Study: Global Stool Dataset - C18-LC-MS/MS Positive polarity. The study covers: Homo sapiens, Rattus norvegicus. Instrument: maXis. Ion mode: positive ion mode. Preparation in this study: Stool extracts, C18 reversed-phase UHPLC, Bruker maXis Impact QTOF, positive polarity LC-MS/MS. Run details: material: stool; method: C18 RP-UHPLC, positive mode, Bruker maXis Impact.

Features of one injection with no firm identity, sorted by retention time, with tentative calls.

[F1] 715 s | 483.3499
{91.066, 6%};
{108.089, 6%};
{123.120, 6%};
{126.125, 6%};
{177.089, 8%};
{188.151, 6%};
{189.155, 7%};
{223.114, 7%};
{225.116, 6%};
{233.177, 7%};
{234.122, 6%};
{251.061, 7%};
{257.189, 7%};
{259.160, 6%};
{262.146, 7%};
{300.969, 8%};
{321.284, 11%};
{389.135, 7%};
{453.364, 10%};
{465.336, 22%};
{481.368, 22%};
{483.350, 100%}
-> No confident formula. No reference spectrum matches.

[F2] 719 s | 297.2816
{91.056, 17%};
{93.071, 31%} <C7H9+>;
{95.087, 39%} <C7H11+>;
{97.065, 27%} <C6H9O+>;
{97.102, 23%} <C7H13+>;
{107.086, 74%} <C8H11+>;
{109.102, 45%} <C8H13+>;
{111.082, 32%};
{111.118, 23%};
{121.102, 74%} <C9H13+>;
{135.117, 100%} <C10H15+>;
{136.119, 14%};
{139.111, 19%} <C9H15O+>;
{149.133, 79%} <C11H17+>;
{153.129, 14%};
{163.149, 27%} <C12H19+>;
{177.165, 20%};
{191.181, 25%};
{195.176, 14%};
{247.243, 38%} <C18H31+ (loss of CH6O2)>;
{248.241, 21%};
{265.253, 24%} <C18H33O+ (loss of CH4O)>
-> A weak lead: FA 18:1 methyl ester, C19H36O2, [M+H]+. Estimated probability 0.57.

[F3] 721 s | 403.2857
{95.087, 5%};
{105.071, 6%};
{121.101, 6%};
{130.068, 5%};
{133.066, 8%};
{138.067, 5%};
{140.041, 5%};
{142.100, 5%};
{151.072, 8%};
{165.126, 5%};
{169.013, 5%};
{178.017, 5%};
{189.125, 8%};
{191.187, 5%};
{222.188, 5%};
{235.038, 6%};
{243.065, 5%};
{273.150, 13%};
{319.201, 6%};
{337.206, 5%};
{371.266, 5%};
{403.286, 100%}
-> Best ion formula, uncertain: C25H39O4+. A better scan would help confirm this.

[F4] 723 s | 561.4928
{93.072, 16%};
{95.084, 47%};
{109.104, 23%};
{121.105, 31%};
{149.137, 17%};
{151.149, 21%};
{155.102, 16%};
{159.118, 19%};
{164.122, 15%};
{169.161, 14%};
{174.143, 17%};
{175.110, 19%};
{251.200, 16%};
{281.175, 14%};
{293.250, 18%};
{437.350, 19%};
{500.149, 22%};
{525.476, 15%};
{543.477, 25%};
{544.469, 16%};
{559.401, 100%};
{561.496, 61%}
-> Mass differences fit NH3 to 544.469. No confident formula. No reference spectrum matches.

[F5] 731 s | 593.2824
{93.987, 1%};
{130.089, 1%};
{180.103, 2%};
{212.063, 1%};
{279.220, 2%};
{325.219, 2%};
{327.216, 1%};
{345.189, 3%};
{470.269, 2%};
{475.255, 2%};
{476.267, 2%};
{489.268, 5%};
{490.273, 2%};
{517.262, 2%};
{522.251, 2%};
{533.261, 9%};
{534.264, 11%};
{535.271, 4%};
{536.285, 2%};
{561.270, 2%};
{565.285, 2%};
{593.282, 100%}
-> Mass differences fit CO to 565.285, C2H4O2 to 533.261. No confident formula. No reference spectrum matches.

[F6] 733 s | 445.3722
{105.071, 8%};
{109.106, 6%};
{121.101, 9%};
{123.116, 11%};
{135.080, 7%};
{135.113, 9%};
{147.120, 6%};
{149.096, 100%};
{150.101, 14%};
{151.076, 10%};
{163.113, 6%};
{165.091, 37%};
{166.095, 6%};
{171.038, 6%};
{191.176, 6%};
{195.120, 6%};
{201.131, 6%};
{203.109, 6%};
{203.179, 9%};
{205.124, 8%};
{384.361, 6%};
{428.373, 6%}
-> Low-mass fragments fit 163.113 C11H15O+, 149.096 C10H13O+, 123.116 C9H15+, 121.101 C9H13+, 105.071 C8H9+. Tentative formulas, best first: C26H53O3S+, score 0.10. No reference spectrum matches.

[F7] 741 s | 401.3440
{137.060, 100%} <C8H9O2+>;
{138.064, 11%};
{149.097, 6%} <C10H13O+>;
{163.076, 14%} <C10H11O2+>;
{177.092, 30%} <C11H13O2+>;
{178.095, 4%};
{191.107, 15%} <C12H15O2+>
-> Best ion formula, uncertain: C27H45O2+. A better scan would help confirm this. Estimated probability 0.57.
Possible structures for C27H44O2 [M+H]+ (probability): CC(=CCCC1(C)CCc2cc(O)cc(C)c2O1)CCCC(C)CCCC(C)C 0.19; other 0.81

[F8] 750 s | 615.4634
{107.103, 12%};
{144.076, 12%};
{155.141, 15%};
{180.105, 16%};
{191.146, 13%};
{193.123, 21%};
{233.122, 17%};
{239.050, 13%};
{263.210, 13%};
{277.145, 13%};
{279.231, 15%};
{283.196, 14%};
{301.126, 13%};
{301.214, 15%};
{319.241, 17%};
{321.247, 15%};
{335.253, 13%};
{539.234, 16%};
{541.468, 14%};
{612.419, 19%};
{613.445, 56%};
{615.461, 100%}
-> Best ion formula, uncertain: C36H64NaO6+. A better scan would help confirm this.

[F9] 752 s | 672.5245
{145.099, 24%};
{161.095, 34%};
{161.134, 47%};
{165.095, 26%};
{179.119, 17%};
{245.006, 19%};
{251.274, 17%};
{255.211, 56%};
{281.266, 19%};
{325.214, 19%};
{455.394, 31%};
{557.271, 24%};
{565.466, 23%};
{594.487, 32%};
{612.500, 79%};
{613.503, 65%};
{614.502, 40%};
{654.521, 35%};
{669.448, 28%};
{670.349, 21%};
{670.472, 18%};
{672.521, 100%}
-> Mass differences fit C2H4O2 to 612.500. No confident formula. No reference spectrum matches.

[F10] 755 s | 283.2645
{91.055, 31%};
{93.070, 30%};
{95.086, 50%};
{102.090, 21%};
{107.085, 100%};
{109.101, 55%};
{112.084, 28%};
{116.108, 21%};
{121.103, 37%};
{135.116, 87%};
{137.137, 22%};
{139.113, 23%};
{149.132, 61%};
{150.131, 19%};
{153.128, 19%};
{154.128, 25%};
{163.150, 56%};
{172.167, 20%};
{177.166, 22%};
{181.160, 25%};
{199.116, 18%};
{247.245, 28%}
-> Best ion formula, uncertain: C18H35O2+.

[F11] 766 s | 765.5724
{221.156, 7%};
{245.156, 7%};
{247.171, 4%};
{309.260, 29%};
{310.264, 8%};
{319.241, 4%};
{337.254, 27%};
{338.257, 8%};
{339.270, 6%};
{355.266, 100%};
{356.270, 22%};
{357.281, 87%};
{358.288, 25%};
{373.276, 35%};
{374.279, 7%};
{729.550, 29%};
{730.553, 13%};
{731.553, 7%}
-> Best ion formula, uncertain: C48H77O7+. A better scan would help confirm this.

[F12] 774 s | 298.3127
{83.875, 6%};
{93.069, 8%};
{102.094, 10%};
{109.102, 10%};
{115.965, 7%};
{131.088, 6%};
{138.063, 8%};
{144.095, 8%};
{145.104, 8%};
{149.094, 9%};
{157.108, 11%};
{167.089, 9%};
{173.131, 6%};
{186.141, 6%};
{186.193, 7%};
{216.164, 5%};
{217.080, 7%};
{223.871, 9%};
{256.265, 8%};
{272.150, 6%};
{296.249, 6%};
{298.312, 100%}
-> Best ion formula, uncertain: C19H40NO+. A better scan would help confirm this.

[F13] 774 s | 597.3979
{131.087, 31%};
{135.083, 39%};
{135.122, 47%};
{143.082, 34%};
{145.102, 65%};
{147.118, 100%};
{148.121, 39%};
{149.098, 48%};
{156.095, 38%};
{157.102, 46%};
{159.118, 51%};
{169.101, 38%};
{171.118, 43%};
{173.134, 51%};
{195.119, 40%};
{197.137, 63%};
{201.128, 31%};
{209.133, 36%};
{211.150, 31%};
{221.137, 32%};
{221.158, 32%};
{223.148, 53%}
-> Best ion formula, uncertain: C40H53O4+. A better scan would help confirm this.

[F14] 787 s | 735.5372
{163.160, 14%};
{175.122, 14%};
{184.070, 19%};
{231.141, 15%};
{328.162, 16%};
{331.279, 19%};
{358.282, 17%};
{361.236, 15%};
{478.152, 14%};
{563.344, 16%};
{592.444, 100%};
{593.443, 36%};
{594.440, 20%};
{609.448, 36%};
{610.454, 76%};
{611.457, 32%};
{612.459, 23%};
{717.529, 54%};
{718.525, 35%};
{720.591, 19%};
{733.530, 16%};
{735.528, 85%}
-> Mass differences fit H2O to 717.529. No confident formula. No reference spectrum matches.

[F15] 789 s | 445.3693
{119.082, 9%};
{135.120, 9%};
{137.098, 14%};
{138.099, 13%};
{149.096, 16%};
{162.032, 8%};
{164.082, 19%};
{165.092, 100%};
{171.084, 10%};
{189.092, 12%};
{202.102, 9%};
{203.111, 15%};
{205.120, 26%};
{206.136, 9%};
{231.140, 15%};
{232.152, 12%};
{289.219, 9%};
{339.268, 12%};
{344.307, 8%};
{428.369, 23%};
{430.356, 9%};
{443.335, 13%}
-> The ion is C29H49O3+. A better scan would help confirm this.
